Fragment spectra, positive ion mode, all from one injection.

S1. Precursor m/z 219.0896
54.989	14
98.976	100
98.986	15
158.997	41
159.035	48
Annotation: Reads as metal adduct ion. Elutes at 6.7 min.

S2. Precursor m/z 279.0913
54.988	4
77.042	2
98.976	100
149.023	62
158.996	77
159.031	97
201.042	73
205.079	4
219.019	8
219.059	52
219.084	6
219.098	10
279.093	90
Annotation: Ion formula C18H16OP+; adduct and structure open. Some main peaks are unassigned, so the spectrum may be mixed. Elutes at 6.7 min.

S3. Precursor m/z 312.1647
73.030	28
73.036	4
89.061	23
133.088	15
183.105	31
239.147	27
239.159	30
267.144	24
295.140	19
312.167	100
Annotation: Losses from the precursor: NH3 to 295.140, CH3NO to 267.144. Small ions: 89.061 C4H9O2+. Often a marker: 89.061 (polyethylene glycol unit); isomers are possible. Elutes at 6.7 min.

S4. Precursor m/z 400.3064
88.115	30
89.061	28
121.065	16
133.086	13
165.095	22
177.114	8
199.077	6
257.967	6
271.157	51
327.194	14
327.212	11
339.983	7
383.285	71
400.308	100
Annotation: Best ion formula, uncertain: C22H42NO5+. A better scan would help confirm this. Elutes at 6.8 min.

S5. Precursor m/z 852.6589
184.073	14
574.537	4
627.528	5
756.483	2
767.564	3
767.594	6	C45H84O7P+
783.557	2
789.482	7
792.452	3
794.603	100	C46H85NO7P+
852.651	6	precursor
Annotation: Best ion formula, uncertain: C48H91N3O7P+. Another ion of the same compound would help confirm this. Elutes at 6.8 min.

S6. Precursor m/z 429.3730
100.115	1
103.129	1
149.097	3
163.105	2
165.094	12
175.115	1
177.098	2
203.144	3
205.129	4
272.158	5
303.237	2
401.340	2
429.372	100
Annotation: Ion formula C29H49O2+; adduct and structure open. Elutes at 7.0 min.

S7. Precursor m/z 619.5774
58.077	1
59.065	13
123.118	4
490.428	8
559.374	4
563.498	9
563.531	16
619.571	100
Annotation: Best ion formula, uncertain: C37H76N2NaO3+. Another ion of the same compound would help confirm this. Elutes at 7.0 min.

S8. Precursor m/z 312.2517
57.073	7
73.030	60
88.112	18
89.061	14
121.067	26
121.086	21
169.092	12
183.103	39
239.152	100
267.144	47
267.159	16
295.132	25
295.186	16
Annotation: Ion formula C18H34NO3+; adduct and structure open. Elutes at 7.1 min.

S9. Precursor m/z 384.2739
57.068	1
73.030	1
121.063	3
165.091	10	C10H13O2+
227.130	24
255.123	36	C13H19O5+
384.274	100	precursor
Annotation: Best ion formula, uncertain: C21H38NO5+. A better scan would help confirm this. Elutes at 7.1 min.

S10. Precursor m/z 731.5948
121.099	4
265.250	4
295.320	6
307.297	5
308.305	8
339.290	87	C21H39O3+
340.294	100
367.325	4
392.294	45	C24H40O4+•
393.295	44
462.297	8
463.299	6
590.559	47
713.563	14
Annotation: Best ion formula, uncertain: C42H84O7P+. Another ion of the same compound would help confirm this. Elutes at 7.8 min.

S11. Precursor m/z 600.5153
133.087	25
177.114	21
221.133	8	C17H17+
327.248	14
355.268	11
355.285	19	C21H39O4+
355.303	8
383.317	70	C23H43O4+
411.333	10
415.253	100
439.376	73	C27H51O4+
467.398	8
495.434	24
583.453	9
Annotation: Best ion formula, uncertain: C35H70NO6+. A better scan would help confirm this. Elutes at 7.8 min.

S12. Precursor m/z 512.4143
133.082	5
327.203	33	C14H31O8+
512.415	100	precursor
Annotation: Likely formula C26H54O8 ([M+NH4]+, ion C26H58NO8+). Elutes at 7.8 min.
Candidates for C26H54O8 [M+NH4]+, with the chance of each: 0.15 Dodecylheptaglycol, CCCCCCCCCCCCOCCOCCOCCOCCOCCOCCOCCO | 0.04 CCCCCCCCCCC(C)OCCOCCOCCOCCOCCOCCOCCO (in silico) | 0.81 not listed

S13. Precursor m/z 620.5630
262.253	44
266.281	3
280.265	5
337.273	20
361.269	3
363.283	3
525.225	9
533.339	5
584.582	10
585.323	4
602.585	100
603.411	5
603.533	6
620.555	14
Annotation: Best ion formula, uncertain: C39H74NO4+. Another ion of the same compound would help confirm this. Elutes at 8.0 min.

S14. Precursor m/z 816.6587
184.073	20	C5H15NO4P+
185.077	2
186.082	2
445.204	1
517.378	2	C27H54N2O5P+
631.556	3	C36H76N2O4P+
631.591	1
756.458	3
756.490	2
756.535	4
757.540	1
765.517	2
799.629	4	C45H88N2O7P+
816.648	100
Annotation: Tentatively the lipid SM 40:3;O3 (C45H87N2O7P, [M+NH4]+). Elutes at 8.1 min.

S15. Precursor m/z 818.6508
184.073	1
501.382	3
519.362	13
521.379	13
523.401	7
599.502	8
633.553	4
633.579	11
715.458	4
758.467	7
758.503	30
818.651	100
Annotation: Best ion formula, uncertain: C46H91NO8P+. What was isolated is the M+2 isotope of that ion. Elutes at 8.1 min.

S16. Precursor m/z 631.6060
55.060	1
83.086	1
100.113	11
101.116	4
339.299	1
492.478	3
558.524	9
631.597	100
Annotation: Small ions: 100.113 C6H14N+, 83.086 C6H11+. Elutes at 8.1 min.

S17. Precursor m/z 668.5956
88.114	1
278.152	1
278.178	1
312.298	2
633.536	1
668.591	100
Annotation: Ion formula C42H79NNaO3+; adduct and structure open. Another ion of the same compound would help confirm this. Elutes at 8.1 min.

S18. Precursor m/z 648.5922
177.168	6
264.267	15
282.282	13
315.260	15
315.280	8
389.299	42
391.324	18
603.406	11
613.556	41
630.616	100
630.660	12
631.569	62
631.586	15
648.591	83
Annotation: Losses from the precursor: NH3 to 631.569, H2O + NH3 to 613.556. Elutes at 8.4 min.

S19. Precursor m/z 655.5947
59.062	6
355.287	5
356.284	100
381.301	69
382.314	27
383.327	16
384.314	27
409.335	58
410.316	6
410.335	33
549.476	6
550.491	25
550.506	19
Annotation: Best ion formula, uncertain: C39H79N2O5+. Another ion of the same compound would help confirm this. Elutes at 8.4 min.

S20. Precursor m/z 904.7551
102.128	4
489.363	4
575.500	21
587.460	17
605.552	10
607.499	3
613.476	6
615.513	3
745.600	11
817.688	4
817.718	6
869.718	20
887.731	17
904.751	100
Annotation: Losses from the precursor: NH3 to 887.731, H2O + NH3 to 869.718. Small ions: 102.128 C6H16N+. Elutes at 8.4 min.

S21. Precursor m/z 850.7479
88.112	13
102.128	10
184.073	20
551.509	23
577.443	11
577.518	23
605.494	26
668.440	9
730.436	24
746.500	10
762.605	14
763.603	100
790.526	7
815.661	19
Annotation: Small ions: 102.128 C6H16N+, 88.112 C5H14N+. Elutes at 8.4 min.

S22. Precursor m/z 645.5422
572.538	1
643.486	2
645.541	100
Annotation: Ion formula C39H74NaO5+; adduct and structure open. Another ion of the same compound would help confirm this. Elutes at 8.5 min.

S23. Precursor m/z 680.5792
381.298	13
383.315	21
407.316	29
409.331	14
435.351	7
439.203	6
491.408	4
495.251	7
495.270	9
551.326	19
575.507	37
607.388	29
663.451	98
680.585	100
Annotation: Ion formula C41H78NO6+; adduct and structure open. Elutes at 8.5 min.

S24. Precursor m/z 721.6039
59.060	6	C2H7N2+
314.145	5
451.201	6
451.215	37
451.238	10
579.526	7
579.548	5
580.540	100
606.572	7
622.611	7	C40H80NO3+
721.599	36
Annotation: Best ion formula, uncertain: C43H81N2O6+. Another ion of the same compound would help confirm this. Elutes at 8.5 min.

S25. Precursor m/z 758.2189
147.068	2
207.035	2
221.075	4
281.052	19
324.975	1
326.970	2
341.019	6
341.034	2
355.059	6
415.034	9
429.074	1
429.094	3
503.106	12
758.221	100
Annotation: Reads as siloxane background ion. Elutes at 8.5 min.

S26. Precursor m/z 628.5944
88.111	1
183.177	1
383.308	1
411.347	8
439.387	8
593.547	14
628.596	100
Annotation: Ion formula C40H79NNaO2+; adduct and structure open. Another ion of the same compound would help confirm this. Elutes at 8.6 min.

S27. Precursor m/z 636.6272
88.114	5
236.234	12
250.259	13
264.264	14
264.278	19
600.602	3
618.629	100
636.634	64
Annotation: Best ion formula, uncertain: C41H82NO3+. Elutes at 8.7 min.

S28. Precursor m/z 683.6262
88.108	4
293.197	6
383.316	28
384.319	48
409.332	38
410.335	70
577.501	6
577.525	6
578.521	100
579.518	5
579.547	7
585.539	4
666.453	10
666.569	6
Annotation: Best ion formula, uncertain: C41H83N2O5+. Another ion of the same compound would help confirm this. Elutes at 8.8 min.

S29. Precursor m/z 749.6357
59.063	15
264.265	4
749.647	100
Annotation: Best ion formula, uncertain: C45H85N2O6+. Another ion of the same compound would help confirm this. Elutes at 8.9 min.

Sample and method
Organism or sample type: Homo sapiens
Run details: material: subcutaneous adipose tissue; treatment: one hour after acute exercise; method: QTOF positive mode
Title: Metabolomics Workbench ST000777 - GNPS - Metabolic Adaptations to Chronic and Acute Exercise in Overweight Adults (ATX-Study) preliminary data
Tags: Metabolomics Workbench, ST000777, MS analysis
Accession: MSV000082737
